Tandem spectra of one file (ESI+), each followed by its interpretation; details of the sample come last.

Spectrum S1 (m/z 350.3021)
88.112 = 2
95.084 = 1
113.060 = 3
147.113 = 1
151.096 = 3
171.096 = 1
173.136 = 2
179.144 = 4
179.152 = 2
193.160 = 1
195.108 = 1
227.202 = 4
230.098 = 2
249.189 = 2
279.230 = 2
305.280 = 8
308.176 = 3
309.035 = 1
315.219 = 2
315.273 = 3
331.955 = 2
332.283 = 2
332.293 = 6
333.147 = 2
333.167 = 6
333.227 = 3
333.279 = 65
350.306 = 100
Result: Best ion formula, uncertain: C22H40NO2+. (p = 0.80). Eluted at 3.0 min.
Fragment ions: 113.060 C6H9O2+; 179.144 C12H19O+ (C10H21NO lost); 227.202 C14H27O2+ (C8H13N lost); 332.293 C22H38NO+ (H2O lost); 333.279 C22H37O2+ (NH3 lost); 350.306 C22H40NO2+ (precursor)

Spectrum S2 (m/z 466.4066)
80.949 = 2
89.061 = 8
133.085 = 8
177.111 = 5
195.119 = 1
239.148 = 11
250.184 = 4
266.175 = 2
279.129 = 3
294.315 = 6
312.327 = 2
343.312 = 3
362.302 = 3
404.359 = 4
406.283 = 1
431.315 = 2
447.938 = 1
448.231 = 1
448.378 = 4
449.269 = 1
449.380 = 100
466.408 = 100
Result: Tentatively CCCCCCCCCCCCCCCOCCOCCOCCOCCOCCO or a related isomer (C25H52O6, [M+NH4]+). (p = 0.57). Eluted at 3.0 min.
Fragment ions: 239.148 C10H23O6+; 449.380 C25H53O6+ (NH3 lost); 466.408 C25H56NO6+ (precursor)
Chance of each structure for C25H52O6 [M+NH4]+: CCCCCCCCCCCCCCCOCCOCCOCCOCCOCCO (57%); not listed (43%)

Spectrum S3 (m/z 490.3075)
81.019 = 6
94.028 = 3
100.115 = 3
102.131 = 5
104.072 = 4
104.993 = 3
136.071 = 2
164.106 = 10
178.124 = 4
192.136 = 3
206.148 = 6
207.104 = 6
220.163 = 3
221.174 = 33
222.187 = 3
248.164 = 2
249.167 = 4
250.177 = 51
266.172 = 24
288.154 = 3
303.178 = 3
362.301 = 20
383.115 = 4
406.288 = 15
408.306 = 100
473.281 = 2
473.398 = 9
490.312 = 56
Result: Ranked ion formulas (unconfirmed): C23H44N3O8+ (score 0.17, explains 84%). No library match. Eluted at 3.0 min.

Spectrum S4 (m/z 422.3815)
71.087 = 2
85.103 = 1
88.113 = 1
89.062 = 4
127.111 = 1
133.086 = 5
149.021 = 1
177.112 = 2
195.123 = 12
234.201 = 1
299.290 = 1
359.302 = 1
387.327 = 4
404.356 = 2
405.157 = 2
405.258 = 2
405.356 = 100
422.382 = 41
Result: Tentatively 2-[2-[2-(2-pentadecoxyethoxy)ethoxy]ethoxy]ethanol, CCCCCCCCCCCCCCCOCCOCCOCCOCCO or a related isomer (C23H48O5, [M+NH4]+). Class: Organooxygen compounds. (p = 0.54). Eluted at 3.1 min.
Fragment ions: 195.123 C8H19O5+; 405.356 C23H49O5+ (NH3 lost); 422.382 C23H52NO5+ (precursor)
Chance of each structure for C23H48O5 [M+NH4]+: 2-[2-[2-(2-pentadecoxyethoxy)ethoxy]ethoxy]ethanol, CCCCCCCCCCCCCCCOCCOCCOCCOCCO (54%); not listed (46%)

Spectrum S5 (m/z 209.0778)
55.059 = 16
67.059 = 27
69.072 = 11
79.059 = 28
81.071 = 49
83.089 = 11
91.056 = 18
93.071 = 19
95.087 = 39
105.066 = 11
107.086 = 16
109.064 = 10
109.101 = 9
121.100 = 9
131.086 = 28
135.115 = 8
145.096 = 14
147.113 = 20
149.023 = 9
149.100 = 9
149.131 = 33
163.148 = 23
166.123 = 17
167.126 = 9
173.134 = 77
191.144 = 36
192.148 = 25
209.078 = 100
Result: Best ion formula, uncertain: C9H14NaO4+. Eluted at 3.2 min.

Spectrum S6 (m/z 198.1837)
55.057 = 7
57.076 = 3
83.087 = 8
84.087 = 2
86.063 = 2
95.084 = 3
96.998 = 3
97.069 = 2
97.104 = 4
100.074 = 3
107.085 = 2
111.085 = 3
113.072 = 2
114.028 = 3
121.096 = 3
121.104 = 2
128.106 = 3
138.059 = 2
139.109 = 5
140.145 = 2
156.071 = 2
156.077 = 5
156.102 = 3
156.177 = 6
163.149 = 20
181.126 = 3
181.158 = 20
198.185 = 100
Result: Mass differences fit NH3 to 181.158. No confident formula. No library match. Eluted at 3.2 min.

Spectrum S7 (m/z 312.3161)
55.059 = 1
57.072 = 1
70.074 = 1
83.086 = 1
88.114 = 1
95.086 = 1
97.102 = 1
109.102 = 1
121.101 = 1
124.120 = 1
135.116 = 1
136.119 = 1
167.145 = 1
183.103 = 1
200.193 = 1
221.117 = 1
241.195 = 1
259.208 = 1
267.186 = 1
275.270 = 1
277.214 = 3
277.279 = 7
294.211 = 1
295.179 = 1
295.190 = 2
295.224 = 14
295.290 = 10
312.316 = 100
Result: Best ion formula, uncertain: C20H40NO+. The selected precursor is its M+2 isotope peak. Eluted at 3.5 min.

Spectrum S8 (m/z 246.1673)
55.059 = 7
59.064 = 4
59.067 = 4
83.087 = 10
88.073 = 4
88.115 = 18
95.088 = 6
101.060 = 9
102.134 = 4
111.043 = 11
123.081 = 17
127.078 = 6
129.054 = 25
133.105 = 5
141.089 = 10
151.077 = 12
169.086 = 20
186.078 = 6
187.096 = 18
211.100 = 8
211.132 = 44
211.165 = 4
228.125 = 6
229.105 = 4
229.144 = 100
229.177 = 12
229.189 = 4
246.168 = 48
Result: Mass differences fit H2O + NH3 to 211.132. Ranked ion formulas (unconfirmed): C12H24NO4+ (score 0.74, explains 54%). Under C12H24NO4+: fragments: 229.144 C12H21O4+, 211.132 C12H19O3+, 187.096 C9H15O4+, 169.086 C9H13O3+, 129.054 C6H9O3+, 123.081 C8H11O+, 111.043 C6H7O2+, 101.060 C5H9O2+. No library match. Eluted at 3.7 min.

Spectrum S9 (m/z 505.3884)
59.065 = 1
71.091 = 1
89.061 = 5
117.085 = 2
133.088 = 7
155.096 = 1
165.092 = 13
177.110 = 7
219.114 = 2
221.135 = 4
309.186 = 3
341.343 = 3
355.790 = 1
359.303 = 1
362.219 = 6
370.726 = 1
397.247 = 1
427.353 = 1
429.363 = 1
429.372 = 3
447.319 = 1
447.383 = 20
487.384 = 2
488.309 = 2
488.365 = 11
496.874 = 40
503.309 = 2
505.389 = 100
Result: Mass differences fit NH3 to 488.365. Fragments with one fitting formula: 89.061 C4H9O2+. No confident formula. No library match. Eluted at 3.8 min.

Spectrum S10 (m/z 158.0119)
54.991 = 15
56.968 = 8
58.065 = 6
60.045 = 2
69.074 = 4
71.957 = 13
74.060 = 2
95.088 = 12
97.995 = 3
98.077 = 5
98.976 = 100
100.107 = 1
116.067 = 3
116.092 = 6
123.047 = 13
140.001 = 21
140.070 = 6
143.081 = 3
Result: Reads as inorganic or metal-containing ion. (p = 0.80). Eluted at 3.8 min.

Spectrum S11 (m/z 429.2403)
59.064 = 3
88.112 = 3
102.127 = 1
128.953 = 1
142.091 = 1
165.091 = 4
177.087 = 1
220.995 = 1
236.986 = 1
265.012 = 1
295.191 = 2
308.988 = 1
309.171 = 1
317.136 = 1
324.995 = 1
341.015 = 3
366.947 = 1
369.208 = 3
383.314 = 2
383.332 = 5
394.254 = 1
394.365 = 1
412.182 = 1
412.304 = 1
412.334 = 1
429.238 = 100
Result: Fragments with one fitting formula: 102.127 C6H16N+, 88.112 C5H14N+. No confident formula. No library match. Eluted at 3.9 min.

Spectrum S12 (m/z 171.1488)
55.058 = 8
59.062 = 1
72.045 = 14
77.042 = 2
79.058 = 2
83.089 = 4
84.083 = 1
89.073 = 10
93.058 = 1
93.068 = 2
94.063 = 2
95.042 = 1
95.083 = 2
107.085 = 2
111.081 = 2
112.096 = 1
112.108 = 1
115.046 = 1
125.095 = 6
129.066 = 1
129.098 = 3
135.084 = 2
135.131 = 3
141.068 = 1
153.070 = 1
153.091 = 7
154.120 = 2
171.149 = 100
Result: Ion C9H19N2O+, likely [M+H]+ of C9H18N2O; structure open. Eluted at 4.0 min.

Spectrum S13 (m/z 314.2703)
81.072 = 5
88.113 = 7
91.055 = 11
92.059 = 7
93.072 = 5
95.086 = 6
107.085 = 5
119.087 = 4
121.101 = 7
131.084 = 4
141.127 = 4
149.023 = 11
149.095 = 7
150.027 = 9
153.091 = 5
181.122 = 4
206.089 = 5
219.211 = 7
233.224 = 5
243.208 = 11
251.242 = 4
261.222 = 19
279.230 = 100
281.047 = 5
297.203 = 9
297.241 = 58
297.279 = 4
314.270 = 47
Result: Ion C18H36NO3+, likely [M+NH4]+ of C18H32O3; structure open. (p = 0.84). Eluted at 4.0 min.
Fragment ions: 91.055 C7H7+; 95.086 C7H11+; 107.085 C8H11+; 121.101 C9H13+ (C9H23NO3 lost); 149.095 C10H13O+ (C8H23NO2 lost); 153.091 C9H13O2+ (C9H23NO lost); 219.211 C16H27+ (C2H9NO3 lost); 261.222 C18H29O+ (2 H2O + NH3 lost); 279.230 C18H31O2+ (H2O + NH3 lost); 297.241 C18H33O3+ (NH3 lost); 314.270 C18H36NO3+ (precursor)

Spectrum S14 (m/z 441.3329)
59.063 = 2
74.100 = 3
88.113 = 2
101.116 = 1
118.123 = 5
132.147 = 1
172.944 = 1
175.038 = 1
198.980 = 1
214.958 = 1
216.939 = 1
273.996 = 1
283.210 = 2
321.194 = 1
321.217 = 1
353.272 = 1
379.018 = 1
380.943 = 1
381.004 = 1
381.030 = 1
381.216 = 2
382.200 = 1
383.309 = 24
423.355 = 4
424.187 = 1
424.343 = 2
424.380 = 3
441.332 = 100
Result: Fragments with one fitting formula: 118.123 C6H16NO+, 88.113 C5H14N+. No confident formula. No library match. Eluted at 4.0 min.

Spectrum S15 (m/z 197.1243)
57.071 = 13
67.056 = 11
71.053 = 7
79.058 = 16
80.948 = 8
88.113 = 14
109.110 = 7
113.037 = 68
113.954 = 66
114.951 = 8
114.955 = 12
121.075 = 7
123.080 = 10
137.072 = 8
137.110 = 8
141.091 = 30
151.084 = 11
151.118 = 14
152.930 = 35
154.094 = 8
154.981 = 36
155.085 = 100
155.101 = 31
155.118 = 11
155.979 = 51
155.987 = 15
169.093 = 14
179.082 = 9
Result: Mass differences fit C2H4 to 169.093, CH2O2 to 151.118, C2H6O to 151.084. No confident formula. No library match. Eluted at 4.1 min.

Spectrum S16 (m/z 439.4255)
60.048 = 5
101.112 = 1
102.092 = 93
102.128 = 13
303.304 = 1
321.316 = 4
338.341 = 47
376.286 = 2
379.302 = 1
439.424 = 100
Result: Ranked ion formulas (unconfirmed): C27H55N2O2+ (score 0.54, explains 77%). The first would be C27H54N2O2 as [M+H]+. Under C27H55N2O2+: fragment formulas: 338.341 C22H44NO+, 321.316 C22H41O+, 102.128 C6H16N+, 102.092 C5H12NO+. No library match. Eluted at 4.5 min.

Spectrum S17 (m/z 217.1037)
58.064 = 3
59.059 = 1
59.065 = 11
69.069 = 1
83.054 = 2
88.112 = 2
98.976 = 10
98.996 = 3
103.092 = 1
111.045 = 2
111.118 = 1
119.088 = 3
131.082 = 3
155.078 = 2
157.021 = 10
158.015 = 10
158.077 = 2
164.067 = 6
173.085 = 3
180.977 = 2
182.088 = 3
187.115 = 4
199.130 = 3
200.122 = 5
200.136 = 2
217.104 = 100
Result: Fragments with one fitting formula: 58.064 C3H8N+. No confident formula. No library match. Eluted at 4.7 min.

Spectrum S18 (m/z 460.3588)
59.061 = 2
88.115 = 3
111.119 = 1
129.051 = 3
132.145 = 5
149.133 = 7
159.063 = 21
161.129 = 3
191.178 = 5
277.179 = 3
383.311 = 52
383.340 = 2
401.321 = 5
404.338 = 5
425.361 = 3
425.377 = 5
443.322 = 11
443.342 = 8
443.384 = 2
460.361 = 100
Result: Best ion formula, uncertain: C25H50NO6+. This scan alone may not settle the call. Eluted at 4.7 min.

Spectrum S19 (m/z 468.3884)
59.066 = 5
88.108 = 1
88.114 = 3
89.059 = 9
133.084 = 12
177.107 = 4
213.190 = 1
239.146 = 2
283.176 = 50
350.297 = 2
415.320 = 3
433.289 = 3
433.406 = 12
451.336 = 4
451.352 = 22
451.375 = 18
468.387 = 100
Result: Best ion formula, uncertain: C24H54NO7+. The call may need more than this one scan. Eluted at 4.7 min.

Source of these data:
Source: Homo sapiens
This injection: material: cultured cells; strain: GSC 8-11; genotype: scrambled shRNA control
Project: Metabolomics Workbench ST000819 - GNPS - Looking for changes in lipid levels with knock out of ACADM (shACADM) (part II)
Keywords: Metabolomics Workbench, ST000819, MS analysis
